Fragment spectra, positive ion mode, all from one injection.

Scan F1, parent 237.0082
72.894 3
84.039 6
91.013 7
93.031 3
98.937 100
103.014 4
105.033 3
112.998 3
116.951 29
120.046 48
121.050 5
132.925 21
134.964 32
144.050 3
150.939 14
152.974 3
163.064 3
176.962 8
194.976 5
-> Reads as inorganic or metal-containing ion. Estimated probability 0.80. Elutes at 1.0 min.

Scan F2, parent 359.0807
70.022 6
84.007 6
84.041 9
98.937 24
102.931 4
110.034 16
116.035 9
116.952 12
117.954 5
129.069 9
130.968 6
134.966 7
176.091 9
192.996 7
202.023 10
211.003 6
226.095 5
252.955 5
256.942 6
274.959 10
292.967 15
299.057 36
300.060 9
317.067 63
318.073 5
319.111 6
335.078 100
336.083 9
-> By mass alone: 129.069 C10H9+, 84.007 C3H2NO2+. Elutes at 1.5 min.

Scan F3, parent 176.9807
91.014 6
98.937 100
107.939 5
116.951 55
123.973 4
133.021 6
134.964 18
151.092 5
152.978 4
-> Reads as inorganic or metal-containing ion. Estimated probability 0.80. Elutes at 1.6 min.

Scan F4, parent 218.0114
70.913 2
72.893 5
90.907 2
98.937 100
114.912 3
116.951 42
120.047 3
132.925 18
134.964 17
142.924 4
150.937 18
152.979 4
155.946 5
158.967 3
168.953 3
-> Reads as inorganic or metal-containing ion. Estimated probability 0.80. Elutes at 2.1 min.

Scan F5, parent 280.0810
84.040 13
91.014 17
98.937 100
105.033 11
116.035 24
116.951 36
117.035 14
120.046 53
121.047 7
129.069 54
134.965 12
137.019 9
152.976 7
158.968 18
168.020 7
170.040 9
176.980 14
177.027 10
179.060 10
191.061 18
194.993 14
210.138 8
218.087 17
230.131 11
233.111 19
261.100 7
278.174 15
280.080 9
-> By mass alone: 116.035 C4H6NO3+. Elutes at 2.5 min.

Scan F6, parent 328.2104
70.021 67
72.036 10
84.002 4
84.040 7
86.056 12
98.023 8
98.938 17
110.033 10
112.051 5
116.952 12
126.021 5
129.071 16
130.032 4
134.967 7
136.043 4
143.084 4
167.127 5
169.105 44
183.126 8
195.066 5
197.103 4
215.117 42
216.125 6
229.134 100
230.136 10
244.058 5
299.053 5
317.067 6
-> By mass alone: 129.071 C10H9+, 98.023 C4H4NO2+. Elutes at 2.5 min.

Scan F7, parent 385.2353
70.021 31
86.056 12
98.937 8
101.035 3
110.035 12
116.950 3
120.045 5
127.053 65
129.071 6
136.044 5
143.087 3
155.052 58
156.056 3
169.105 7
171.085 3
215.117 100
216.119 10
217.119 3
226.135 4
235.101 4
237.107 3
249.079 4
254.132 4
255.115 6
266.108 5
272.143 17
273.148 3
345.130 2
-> By mass alone: 127.053 C10H7+, 110.035 C4H4N3O+. Elutes at 2.6 min.

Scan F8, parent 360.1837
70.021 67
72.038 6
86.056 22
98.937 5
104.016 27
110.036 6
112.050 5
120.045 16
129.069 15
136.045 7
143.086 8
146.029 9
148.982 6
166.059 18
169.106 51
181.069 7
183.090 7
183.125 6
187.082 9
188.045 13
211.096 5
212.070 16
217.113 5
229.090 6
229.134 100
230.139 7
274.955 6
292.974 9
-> By mass alone: 143.086 C11H11+, 129.069 C10H9+, 112.050 C4H6N3O+. Elutes at 2.6 min.

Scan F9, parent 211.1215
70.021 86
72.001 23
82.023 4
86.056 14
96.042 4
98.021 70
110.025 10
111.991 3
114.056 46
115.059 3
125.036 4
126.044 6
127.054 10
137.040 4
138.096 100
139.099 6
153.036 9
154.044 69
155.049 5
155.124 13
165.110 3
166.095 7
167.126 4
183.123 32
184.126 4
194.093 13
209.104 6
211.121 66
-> Precursor loses NH3 to 194.093. By mass alone: 127.054 C10H7+. Elutes at 2.7 min.

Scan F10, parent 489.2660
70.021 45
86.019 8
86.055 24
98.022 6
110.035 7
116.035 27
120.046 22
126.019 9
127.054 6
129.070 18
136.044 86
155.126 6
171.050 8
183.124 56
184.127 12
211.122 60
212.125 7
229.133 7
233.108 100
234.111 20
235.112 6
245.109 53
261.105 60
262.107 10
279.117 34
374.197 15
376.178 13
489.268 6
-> By mass alone: 129.070 C10H9+, 127.054 C10H7+, 126.019 C5H4NO3+. Elutes at 2.8 min.

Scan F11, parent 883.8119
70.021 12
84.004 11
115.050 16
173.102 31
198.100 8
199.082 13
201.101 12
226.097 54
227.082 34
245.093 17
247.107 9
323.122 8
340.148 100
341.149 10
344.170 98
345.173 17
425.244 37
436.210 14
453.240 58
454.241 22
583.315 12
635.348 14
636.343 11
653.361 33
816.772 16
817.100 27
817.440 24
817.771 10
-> By mass alone: 115.050 C4H7N2O2+. Elutes at 3.7 min.

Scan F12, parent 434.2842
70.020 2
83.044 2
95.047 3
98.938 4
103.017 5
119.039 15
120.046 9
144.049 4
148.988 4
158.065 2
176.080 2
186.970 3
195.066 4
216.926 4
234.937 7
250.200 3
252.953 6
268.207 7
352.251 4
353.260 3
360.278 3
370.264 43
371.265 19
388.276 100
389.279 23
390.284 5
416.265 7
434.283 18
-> Formula candidates: C24H40N3O2S+ (score 0.14, explains 48%). Precursor loses CH2O2 to 388.276. Elutes at 4.1 min.

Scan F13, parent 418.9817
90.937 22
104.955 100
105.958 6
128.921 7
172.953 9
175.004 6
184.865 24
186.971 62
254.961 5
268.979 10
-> Reads as inorganic or metal-containing ion. Estimated probability 0.80. Elutes at 6.1 min.

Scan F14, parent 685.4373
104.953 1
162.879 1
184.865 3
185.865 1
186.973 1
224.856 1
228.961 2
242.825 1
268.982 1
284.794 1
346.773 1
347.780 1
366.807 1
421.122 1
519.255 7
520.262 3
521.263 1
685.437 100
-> Ion formula probably C42H63NaO4P+. Another ion of the same compound would help confirm this. Elutes at 6.8 min.

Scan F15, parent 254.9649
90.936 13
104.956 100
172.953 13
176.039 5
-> Reads as inorganic or metal-containing ion. Estimated probability 0.80. Elutes at 7.9 min.

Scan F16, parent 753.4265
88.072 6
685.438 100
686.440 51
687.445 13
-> Formula candidates: C40H67O9P2+ (score 0.16, explains 85%). Elutes at 8.3 min.

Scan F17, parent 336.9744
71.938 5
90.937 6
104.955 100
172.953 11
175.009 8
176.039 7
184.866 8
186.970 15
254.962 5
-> Reads as inorganic or metal-containing ion. Estimated probability 0.80. Elutes at 9.1 min.

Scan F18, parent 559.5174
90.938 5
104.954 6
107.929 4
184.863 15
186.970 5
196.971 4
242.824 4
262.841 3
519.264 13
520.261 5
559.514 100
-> Reads as inorganic or metal-containing ion. Estimated probability 0.65. Elutes at 9.2 min.

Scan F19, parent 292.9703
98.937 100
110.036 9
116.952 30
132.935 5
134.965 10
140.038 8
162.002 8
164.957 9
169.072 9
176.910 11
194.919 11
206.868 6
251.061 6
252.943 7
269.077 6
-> Reads as inorganic or metal-containing ion. Estimated probability 0.80. Elutes at 9.8 min.

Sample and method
Organism or sample type: Paenibacillus
Instrument: impact HD
Medium: BHI
Material: bacterial culture extract
Time: 96 h
Title: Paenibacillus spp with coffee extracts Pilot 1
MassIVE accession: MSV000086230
